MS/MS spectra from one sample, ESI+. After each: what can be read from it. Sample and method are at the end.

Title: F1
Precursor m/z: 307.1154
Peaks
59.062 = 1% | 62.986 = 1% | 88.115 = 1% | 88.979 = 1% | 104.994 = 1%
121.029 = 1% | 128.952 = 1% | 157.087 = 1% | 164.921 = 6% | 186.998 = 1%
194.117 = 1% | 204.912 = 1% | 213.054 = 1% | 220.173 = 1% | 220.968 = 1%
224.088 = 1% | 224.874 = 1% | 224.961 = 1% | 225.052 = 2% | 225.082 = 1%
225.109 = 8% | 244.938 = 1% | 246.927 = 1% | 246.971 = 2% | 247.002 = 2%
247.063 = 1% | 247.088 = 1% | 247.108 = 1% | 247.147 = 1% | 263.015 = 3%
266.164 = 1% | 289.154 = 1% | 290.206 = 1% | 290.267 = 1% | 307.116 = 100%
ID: Best ion formula, uncertain: C14H20NaO6+. Eluted at 0.4 min.

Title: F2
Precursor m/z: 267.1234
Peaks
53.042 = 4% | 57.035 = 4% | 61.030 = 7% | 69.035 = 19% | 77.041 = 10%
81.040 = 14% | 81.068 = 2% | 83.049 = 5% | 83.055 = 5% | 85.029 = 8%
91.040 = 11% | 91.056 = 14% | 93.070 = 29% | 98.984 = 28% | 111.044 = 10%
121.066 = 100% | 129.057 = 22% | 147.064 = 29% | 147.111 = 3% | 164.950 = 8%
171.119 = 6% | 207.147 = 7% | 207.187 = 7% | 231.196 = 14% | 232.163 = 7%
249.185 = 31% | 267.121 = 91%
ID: Neutral losses: C6H10O4 to 121.066. By mass alone: 121.066 C8H9O+, 93.070 C7H9+, 85.029 C4H5O2+. Eluted at 0.6 min.

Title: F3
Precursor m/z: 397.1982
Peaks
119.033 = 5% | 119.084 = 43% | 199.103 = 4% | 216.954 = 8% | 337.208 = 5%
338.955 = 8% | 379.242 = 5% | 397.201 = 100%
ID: Composition C24H29O5+; not identified further. A better scan would help confirm this. Estimated probability 0.94. Eluted at 0.7 min.
Peak assignments: 119.033 C4H7O4+; 119.084 C9H11+; 397.201 C24H29O5+ precursor
Ranked candidates for C24H30O6 [M+H-H2O]+: 17% Dimethyldibenzylidene sorbitol, Cc1ccc(C2OC3COC(c4ccc(C)c(C)c4)OC3C(C(O)CO)O2)cc1C; 6% Cc1ccc(C)c(C2OC3COC(c4cc(C)ccc4C)OC3C(C(O)CO)O2)c1; 77% not listed

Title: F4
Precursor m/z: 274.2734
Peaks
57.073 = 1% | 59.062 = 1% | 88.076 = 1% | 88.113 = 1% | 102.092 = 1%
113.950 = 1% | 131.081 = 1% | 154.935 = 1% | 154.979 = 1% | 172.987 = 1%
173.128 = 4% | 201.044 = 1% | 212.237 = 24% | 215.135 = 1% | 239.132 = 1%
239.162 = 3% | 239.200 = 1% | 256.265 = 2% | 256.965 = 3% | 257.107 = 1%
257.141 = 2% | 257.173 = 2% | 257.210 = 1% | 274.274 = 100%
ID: C16H36NO2+; most likely C16H35NO2 as [M+H]+. No structure assigned. Estimated probability 0.83. Eluted at 0.9 min.
Peak assignments: 88.113 C5H14N+ (loss of C11H22O2); 212.237 C14H30N+ (loss of C2H6O2); 256.265 C16H34NO+ (loss of H2O); 274.274 C16H36NO2+ precursor

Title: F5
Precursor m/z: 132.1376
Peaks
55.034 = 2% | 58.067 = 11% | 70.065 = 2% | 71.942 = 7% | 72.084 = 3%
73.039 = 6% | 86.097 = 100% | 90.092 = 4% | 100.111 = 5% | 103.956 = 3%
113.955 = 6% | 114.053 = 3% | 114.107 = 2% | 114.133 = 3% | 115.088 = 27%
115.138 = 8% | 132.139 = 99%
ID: By mass alone: 86.097 C5H12N+. Possible markers: 86.097 (leucine or isoleucine immonium). Formula candidates: C7H18NO+, score 0.25. Eluted at 0.9 min.

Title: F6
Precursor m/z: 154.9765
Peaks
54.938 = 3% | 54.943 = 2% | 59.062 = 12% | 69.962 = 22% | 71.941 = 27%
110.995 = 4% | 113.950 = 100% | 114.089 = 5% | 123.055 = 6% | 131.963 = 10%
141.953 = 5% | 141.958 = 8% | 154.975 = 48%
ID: Reads as inorganic or metal-containing ion. Estimated probability 0.80. Eluted at 1.0 min.

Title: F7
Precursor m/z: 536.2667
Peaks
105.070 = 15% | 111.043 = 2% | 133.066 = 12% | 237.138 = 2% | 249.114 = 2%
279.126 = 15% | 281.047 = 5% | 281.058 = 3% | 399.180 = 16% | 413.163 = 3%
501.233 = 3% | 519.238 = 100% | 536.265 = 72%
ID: Neutral losses: NH3 to 519.238. By mass alone: 105.070 C8H9+. Eluted at 1.1 min.

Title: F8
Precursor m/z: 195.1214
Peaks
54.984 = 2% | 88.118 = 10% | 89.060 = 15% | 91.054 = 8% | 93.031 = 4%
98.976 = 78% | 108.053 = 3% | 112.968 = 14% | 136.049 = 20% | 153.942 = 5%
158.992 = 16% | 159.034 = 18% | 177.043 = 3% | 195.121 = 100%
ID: By mass alone: 91.054 C7H7+, 89.060 C4H9O2+. Possible markers: 89.060 (polyethylene glycol unit). Eluted at 1.3 min.

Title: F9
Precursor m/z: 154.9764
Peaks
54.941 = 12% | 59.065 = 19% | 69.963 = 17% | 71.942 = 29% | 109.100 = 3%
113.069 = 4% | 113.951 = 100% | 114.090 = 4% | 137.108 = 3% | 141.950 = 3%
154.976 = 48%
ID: Reads as inorganic or metal-containing ion. Estimated probability 0.80. Eluted at 2.6 min.

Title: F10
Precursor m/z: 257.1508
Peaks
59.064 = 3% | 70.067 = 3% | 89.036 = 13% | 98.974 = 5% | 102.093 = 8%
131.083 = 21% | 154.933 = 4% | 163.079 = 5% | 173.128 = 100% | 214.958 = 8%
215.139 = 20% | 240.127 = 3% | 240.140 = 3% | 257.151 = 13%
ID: Neutral losses: C2H2O to 215.139. Formula candidates: C12H21N2O4+, score 0.14. Eluted at 2.6 min.

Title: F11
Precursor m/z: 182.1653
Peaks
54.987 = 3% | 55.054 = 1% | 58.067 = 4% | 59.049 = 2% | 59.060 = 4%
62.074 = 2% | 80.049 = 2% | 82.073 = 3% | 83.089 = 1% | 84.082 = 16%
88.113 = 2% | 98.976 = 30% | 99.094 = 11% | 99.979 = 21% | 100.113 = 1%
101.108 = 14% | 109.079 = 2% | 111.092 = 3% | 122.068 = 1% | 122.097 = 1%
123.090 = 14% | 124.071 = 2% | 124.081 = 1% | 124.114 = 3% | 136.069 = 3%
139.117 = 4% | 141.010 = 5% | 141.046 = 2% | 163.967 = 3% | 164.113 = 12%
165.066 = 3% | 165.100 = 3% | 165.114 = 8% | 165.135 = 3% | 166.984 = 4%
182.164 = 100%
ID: Best ion formula, uncertain: C10H20N3+. The call may need more than this one scan. Eluted at 2.7 min.

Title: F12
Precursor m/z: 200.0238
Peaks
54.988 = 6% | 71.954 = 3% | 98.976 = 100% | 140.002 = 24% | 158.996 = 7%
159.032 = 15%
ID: Reads as calcium adduct ion (CaC6H10NO4+). Estimated probability 0.80. Eluted at 2.9 min.

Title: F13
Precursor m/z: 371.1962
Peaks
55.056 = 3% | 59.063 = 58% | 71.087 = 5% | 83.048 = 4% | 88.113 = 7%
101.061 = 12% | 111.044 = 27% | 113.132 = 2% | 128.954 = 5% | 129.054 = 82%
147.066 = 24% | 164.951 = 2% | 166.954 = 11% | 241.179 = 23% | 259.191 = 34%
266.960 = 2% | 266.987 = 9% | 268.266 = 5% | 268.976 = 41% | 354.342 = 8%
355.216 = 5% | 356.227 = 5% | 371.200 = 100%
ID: By mass alone: 101.061 C5H9O2+, 88.113 C5H14N+. Eluted at 4.6 min.

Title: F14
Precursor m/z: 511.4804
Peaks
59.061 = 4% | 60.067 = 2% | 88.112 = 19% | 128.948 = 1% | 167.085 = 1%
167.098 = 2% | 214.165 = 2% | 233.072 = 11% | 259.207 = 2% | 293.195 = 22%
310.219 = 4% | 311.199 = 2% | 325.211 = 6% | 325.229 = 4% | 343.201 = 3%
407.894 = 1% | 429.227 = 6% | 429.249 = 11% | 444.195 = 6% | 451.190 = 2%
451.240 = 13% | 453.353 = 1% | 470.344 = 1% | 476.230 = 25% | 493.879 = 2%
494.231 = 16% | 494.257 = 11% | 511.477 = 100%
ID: By mass alone: 88.112 C5H14N+, 59.061 C2H7N2+. Eluted at 5.8 min.

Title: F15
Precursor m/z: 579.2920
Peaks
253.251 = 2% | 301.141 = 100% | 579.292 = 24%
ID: Best ion formula, uncertain: C32H44NaO8+. Estimated probability 0.58. Eluted at 6.6 min.

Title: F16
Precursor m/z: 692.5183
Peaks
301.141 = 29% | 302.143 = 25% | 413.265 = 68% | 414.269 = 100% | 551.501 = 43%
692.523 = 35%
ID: Best ion formula, uncertain: C37H75NO8P+. Class: Glycerophospholipids. Estimated probability 0.85. Eluted at 6.7 min.
Peak assignments: 413.265 C19H42O7P+; 551.501 C35H67O4+ (loss of C2H8NO4P); 692.523 C37H75NO8P+ precursor

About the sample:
Run type: standard
Material: lipid standards
Method: reversed-phase LC-MS QTOF positive mode
Title: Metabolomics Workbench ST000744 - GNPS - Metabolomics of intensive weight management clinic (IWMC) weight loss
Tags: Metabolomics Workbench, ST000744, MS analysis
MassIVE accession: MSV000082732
